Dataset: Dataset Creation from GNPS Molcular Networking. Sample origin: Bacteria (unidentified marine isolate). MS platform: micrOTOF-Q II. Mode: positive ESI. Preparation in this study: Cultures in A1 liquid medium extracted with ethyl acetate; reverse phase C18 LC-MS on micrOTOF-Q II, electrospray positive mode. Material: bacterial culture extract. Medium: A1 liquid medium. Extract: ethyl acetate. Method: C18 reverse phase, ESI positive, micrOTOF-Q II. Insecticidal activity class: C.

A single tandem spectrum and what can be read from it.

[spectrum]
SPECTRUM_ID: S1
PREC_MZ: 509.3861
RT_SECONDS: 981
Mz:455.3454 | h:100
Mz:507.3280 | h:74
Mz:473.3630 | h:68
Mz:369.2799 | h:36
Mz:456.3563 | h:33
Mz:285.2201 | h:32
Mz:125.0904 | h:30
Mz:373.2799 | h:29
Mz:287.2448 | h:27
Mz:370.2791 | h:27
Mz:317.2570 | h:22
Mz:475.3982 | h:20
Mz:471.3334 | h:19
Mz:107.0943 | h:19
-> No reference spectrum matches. No formula scored well. Losses from the precursor: H2S to 475.3982, 2 H2O to 473.3630.
